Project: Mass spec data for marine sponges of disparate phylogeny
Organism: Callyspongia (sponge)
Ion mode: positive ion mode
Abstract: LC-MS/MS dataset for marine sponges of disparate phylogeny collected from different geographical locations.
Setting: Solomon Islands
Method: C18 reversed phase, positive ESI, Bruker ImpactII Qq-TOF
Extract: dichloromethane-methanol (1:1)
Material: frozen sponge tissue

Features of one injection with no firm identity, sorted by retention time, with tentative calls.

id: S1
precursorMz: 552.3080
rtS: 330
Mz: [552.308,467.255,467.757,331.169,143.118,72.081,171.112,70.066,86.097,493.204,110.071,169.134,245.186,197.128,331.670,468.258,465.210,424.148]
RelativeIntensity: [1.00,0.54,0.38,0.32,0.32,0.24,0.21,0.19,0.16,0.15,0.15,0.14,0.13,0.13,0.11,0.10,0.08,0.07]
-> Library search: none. No confident formula. Fragments with one fitting formula: 169.134 C9H17N2O+, 143.118 C7H15N2O+, 86.097 C5H12N+, 72.081 C4H10N+, 70.066 C4H8N+. Often a marker: 86.097 (leucine or isoleucine immonium), 70.066 (proline immonium); isomers are possible.

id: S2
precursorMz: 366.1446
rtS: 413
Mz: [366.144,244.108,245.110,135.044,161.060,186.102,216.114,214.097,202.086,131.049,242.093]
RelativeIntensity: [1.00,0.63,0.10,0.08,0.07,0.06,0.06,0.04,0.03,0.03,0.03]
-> [M+H]+ of C20H19N3O4; best candidate, uncertain: Leucettamine A, Cn1c(Cc2ccc3c(c2)OCO3)c(Cc2ccc3c(c2)OCO3)[nH]c1=N. Likely class: Benzodioxoles.
Candidates for C20H19N3O4 [M+H]+, with the chance of each: Leucettamine A, Cn1c(Cc2ccc3c(c2)OCO3)c(Cc2ccc3c(c2)OCO3)[nH]c1=N, p=68%; none of these, p=32%
Peaks: m/z 131.049 C9H7O+; m/z 135.044 C8H7O2+; m/z 161.060 C10H9O2+; m/z 186.102 C11H12N3+; m/z 202.086 C12H12NO2+; m/z 214.097 C12H12N3O+; m/z 242.093 C13H12N3O2+; m/z 244.108 C13H14N3O2+; m/z 366.144 C20H20N3O4+ (precursor)

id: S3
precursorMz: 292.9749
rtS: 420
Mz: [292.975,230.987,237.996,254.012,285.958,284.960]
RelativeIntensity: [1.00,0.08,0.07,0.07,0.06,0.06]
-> Reads as inorganic or metal-containing ion.

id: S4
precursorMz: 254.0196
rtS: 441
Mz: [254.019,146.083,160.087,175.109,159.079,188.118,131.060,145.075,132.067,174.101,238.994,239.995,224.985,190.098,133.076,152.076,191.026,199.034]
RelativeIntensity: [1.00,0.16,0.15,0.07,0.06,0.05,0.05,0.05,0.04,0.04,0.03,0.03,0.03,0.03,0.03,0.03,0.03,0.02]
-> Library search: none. No confident formula.

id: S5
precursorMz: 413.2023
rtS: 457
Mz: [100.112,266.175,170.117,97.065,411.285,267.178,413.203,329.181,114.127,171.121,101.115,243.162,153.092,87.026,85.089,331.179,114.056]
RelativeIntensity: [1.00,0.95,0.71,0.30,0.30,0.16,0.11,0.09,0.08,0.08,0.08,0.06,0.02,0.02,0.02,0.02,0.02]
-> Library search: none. No confident formula. Fragments with one fitting formula: 170.117 C9H16NO2+, 114.127 C7H16N+, 100.112 C6H14N+, 97.065 C6H9O+.

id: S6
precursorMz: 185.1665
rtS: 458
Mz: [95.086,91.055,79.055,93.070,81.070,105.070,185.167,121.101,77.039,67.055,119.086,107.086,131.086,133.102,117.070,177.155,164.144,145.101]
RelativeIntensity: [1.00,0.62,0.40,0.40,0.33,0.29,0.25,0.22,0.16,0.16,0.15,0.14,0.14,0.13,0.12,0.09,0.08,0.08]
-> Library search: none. No confident formula. Fragments with one fitting formula: 95.086 C7H11+, 81.070 C6H9+.

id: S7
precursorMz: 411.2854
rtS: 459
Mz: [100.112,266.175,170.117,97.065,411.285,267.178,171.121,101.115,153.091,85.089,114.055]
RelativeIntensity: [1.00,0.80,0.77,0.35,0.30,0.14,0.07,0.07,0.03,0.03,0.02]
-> Ion formula probably C22H39N2O5+.
Peaks: m/z 97.065 C6H9O+; m/z 100.112 C6H14N+; m/z 170.117 C9H16NO2+; m/z 266.175 C15H24NO3+; m/z 411.285 C22H39N2O5+ (precursor)

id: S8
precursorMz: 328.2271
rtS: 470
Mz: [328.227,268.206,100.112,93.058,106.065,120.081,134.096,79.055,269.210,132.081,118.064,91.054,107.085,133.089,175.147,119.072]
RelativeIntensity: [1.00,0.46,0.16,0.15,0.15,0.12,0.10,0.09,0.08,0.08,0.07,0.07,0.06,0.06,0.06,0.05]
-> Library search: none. Formula candidates: C21H30NO2+ (score 0.42, explains 89%). Neutral losses: C2H4O2 to 268.206. Fragments with one fitting formula: 134.096 C9H12N+, 132.081 C9H10N+, 120.081 C8H10N+, 118.064 C8H8N+, 107.085 C8H11+, 106.065 C7H8N+, 100.112 C6H14N+, 91.054 C7H7+, 79.055 C6H7+. Often a marker: 120.081 (phenylalanine immonium), 91.054 (benzyl or tropylium); isomers are possible.
